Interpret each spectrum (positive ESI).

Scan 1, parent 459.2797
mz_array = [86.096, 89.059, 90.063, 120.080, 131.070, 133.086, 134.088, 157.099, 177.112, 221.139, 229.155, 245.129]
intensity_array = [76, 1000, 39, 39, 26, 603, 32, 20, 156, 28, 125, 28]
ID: Likely decaethylene glycol, OCCOCCOCCOCCOCCOCCOCCOCCOCCOCCO (C20H42O11, [M+H]+). Likely class: Organooxygen compounds. Observed at 6.0 min.
Peak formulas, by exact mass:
- m/z 89.059 C4H9O2+ (piece *CCOCCO)
Chance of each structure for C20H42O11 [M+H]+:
- decaethylene glycol, OCCOCCOCCOCCOCCOCCOCCOCCOCCOCCO: 0.87
- something else: 0.13

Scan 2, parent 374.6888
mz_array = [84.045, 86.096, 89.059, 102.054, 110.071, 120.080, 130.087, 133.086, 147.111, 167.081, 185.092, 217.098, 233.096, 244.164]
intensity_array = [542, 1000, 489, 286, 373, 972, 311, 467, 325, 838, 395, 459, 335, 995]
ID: Small ions: 147.111 C6H15N2O2+, 102.054 C4H8NO2+, 89.059 C4H9O2+, 86.096 C5H12N+, 84.045 C4H6NO+. Commonly read as 89.059 (polyethylene glycol unit), 86.096 (leucine or isoleucine immonium), 84.045 (glutamate or glutamine fragment), though other structures fit. Observed at 6.1 min.

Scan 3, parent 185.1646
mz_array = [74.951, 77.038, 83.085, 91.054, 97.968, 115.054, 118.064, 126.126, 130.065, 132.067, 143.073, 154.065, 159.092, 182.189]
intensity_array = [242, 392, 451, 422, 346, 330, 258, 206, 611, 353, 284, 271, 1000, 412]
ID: Small ions: 126.126 C8H16N+, 83.085 C6H11+. Observed at 6.2 min.

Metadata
Organism or sample type: Xenorhabdus eapokensis
Instrument: impact
Preparation in this study: Culture with XAD-16 resin extracted with n-butanol, dried, taken up in methanol, 1:10 dilution; UltiMate 3000 UPLC with Impact II qTOF, positive ESI, MeCN/0.1% formic acid gradient, MS/MS.
Extract: n-butanol extract of XAD-16 resin
Method: UPLC-ESI-qTOF Impact II, positive mode
Material: bacterial culture extract
Title: Xenorhabdus eapokensis
Accession: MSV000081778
